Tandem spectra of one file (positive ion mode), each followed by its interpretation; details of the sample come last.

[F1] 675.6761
338.342 ... 999 <C22H44NO+>;
536.540 ... 290 <C35H70NO2+>;
321.315 ... 265 <C22H41O+>;
339.343 ... 218;
303.304 ... 209 <C22H39+>;
123.042 ... 125;
149.133 ... 79 <C11H17+>;
197.080 ... 77;
534.527 ... 76 <C35H68NO2+>;
97.101 ... 72 <C7H13+>
Which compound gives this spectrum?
Best ion formula, uncertain: C44H87N2O2+. It comes off at 9.2 min.

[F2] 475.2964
251.048 ... 999;
307.109 ... 942 <C16H20O4P+>;
363.172 ... 641 <C20H28O4P+>;
308.114 ... 144;
123.040 ... 119;
364.173 ... 100;
123.081 ... 97 <C8H11O+>;
197.079 ... 89;
252.055 ... 72;
137.058 ... 64
What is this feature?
C28H44O4P+; most likely C28H43O4P as [M+H]+. No structure assigned. Likely class: Organic phosphoric acids and derivatives. It comes off at 8.0 min.
Chance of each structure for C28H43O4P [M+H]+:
bis(2,4-ditert-butylphenyl) hydrogen phosphate, CC(C)(C)c1ccc(OP(=O)(O)Oc2ccc(C(C)(C)C)cc2C(C)(C)C)c(C(C)(C)C)c1 (30%)
bis(2,6-ditert-butylphenyl) hydrogen phosphate, CC(C)(C)c1cccc(C(C)(C)C)c1OP(=O)(O)Oc1c(C(C)(C)C)cccc1C(C)(C)C (7%)
CC(C)(C)CC(C)(C)c1ccc(OP(=O)(O)Oc2ccc(C(C)(C)CC(C)(C)C)cc2)cc1 (4%)
bis(3,5-ditert-butylphenyl) hydrogen phosphate, CC(C)(C)c1cc(OP(=O)(O)Oc2cc(C(C)(C)C)cc(C(C)(C)C)c2)cc(C(C)(C)C)c1 (3%)
none of these (56%)

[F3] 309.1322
102.093 ... 999;
149.135 ... 881;
307.150 ... 865;
123.042 ... 819;
251.124 ... 742;
88.074 ... 697;
69.073 ... 685;
121.063 ... 677;
237.109 ... 677;
97.102 ... 559 <C7H13+>
Best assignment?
Best ion formula, uncertain: C14H22NaO6+. A better scan would help confirm this. It comes off at 9.1 min.

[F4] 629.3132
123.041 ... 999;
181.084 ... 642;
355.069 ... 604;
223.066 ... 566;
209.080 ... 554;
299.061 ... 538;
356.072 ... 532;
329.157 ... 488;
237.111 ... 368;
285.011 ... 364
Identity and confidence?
Likely siloxane background ion. A better scan would help confirm this. It comes off at 8.9 min.

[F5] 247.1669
124.088 ... 999 <C6H10N3+>;
148.087 ... 278 <C8H10N3+ (C4H9N3 lost)>;
83.061 ... 107 <C4H7N2+>;
125.091 ... 100;
107.062 ... 80 <C6H7N2+>;
133.105 ... 56;
165.112 ... 51
Best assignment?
Best ion formula, uncertain: C12H19N6+. It comes off at 9.0 min.

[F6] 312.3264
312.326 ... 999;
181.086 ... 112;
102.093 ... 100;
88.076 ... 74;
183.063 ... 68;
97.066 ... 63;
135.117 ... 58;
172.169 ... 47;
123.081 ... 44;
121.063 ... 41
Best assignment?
Best ion formula, uncertain: C20H42NO+. It comes off at 9.1 min.

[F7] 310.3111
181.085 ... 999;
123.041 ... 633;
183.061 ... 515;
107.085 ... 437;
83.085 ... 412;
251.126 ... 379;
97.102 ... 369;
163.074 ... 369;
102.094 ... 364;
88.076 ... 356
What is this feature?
Best ion formula, uncertain: C20H40NO+. A better scan would help confirm this. Much of the strong signal is not assigned to this ion. It comes off at 9.2 min.

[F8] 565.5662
282.279 ... 999 <C18H36NO+>;
310.311 ... 898 <C20H40NO+>;
299.308 ... 213 <C18H39N2O+>;
327.337 ... 172 <C20H43N2O+>;
283.281 ... 169;
311.316 ... 168;
123.041 ... 128;
281.295 ... 122 <C18H37N2+>;
309.327 ... 105 <C20H41N2+>;
197.081 ... 79
Best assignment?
Tentatively N-[2-(hexadecanoylamino)ethyl]octadecanamide, CCCCCCCCCCCCCCCCCC(=O)NCCNC(=O)CCCCCCCCCCCCCCC or a related isomer (C36H72N2O2, [M+H]+). It comes off at 9.2 min.
Chance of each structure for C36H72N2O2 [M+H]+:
N-[2-(hexadecanoylamino)ethyl]octadecanamide, CCCCCCCCCCCCCCCCCC(=O)NCCNC(=O)CCCCCCCCCCCCCCC (70%)
none of these (30%)

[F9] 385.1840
255.121 ... 999;
183.063 ... 420;
123.043 ... 398;
121.062 ... 267;
137.058 ... 217;
181.086 ... 210;
179.067 ... 204;
237.110 ... 154;
295.154 ... 151;
179.104 ... 150 <C9H16NaO2+>
Identity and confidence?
Best ion formula, uncertain: C17H30NaO8+. It comes off at 9.3 min.

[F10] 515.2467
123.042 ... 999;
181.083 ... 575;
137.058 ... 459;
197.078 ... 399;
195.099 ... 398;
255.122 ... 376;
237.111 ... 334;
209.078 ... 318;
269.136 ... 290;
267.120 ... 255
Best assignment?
Best ion formula, uncertain: C23H40NaO11+. A better scan would help confirm this. It comes off at 9.5 min.

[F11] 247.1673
124.088 ... 999 <C6H10N3+>;
148.087 ... 308 <C8H10N3+ (C4H9N3 lost)>;
165.116 ... 111;
125.089 ... 58;
123.081 ... 52;
105.070 ... 46 <C8H9+>
Identity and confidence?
Best ion formula, uncertain: C12H19N6+. It comes off at 9.5 min.

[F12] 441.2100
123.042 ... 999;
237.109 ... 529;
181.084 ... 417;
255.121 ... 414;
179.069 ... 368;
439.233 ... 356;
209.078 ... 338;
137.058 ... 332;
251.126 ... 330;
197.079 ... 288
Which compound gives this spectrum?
C20H34NaO9+; most likely C20H34O9 as [M+Na]+. No structure assigned. A better scan would help confirm this. It comes off at 9.6 min.

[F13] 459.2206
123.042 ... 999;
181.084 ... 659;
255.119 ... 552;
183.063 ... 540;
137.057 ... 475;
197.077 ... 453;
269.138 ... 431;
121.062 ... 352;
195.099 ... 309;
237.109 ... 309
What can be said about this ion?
Best ion formula, uncertain: C20H36NaO10+. Another ion of the same compound would help confirm this. It comes off at 9.8 min.

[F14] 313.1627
181.083 ... 999;
123.042 ... 800;
183.063 ... 716;
109.102 ... 317 <C8H13+>;
311.180 ... 271;
83.086 ... 187 <C6H11+>;
313.161 ... 181 <C14H26NaO6+ precursor>;
121.101 ... 176 <C9H13+>;
237.111 ... 162;
165.054 ... 161
Best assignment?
C14H26NaO6+; most likely C14H26O6 as [M+Na]+. No structure assigned. It comes off at 9.3 min.

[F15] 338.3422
135.118 ... 999 <C10H15+>;
97.102 ... 975 <C7H13+>;
83.087 ... 898 <C6H11+>;
121.102 ... 840 <C9H13+>;
95.086 ... 797 <C7H11+>;
338.342 ... 773 <C22H44NO+ precursor>;
109.101 ... 671 <C8H13+>;
100.077 ... 628 <C5H10NO+>;
111.081 ... 582 <C7H11O+>;
107.086 ... 562 <C8H11+>
Which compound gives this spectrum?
C22H44NO+; most likely C22H43NO as [M+H]+. No structure assigned. It comes off at 9.6 min.

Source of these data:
Acquired on: maXis
Method: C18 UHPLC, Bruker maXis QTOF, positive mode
Run type: blank
Dataset: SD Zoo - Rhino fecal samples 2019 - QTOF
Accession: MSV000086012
